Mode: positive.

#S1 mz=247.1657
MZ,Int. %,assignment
107.059,10,C6H7N2+ (C6H12N4 lost)
124.085,100,C6H10N3+ (C6H9N3 lost)
125.087,9,
148.085,29,C8H10N3+ (C4H9N3 lost)
149.089,5,
165.114,11,
189.113,5,C10H13N4+ (C2H6N2 lost)
Assignment: Ion formula probably C12H19N6+. Retention 784 s.

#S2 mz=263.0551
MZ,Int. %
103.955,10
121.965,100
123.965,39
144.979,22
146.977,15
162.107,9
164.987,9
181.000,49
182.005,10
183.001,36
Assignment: Likely inorganic or metal-containing ion. A better scan would help confirm this. Retention 783 s.

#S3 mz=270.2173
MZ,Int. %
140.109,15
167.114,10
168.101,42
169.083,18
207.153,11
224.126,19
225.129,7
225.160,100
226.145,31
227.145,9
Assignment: Ion formula probably C14H28N3O2+. A better scan would help confirm this. Retention 755 s.

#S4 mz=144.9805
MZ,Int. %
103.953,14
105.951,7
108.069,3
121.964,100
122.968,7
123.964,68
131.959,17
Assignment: Likely inorganic or metal-containing ion. Retention 783 s.

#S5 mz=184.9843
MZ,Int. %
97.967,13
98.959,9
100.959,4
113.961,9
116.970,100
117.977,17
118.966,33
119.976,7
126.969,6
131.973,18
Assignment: Likely inorganic or metal-containing ion. Retention 787 s.

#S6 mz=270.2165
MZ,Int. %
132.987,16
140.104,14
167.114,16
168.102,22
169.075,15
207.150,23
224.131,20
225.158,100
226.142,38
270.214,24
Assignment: Ion formula probably C14H28N3O2+. A better scan would help confirm this. Retention 693 s.

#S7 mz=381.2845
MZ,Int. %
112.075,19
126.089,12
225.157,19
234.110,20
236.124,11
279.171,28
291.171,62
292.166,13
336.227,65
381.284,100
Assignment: Likely formula C20H36N4O3 ([M+H]+, ion C20H37N4O3+). Retention 693 s.

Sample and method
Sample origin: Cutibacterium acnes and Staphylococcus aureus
MS platform: maXis
Treatment: coculture
Setting: anaerobic culture
Method: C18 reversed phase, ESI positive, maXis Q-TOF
Medium: BHI liquid medium
Strain: KPA171202 and JE2
Material: culture supernatant XAD16 extract
Data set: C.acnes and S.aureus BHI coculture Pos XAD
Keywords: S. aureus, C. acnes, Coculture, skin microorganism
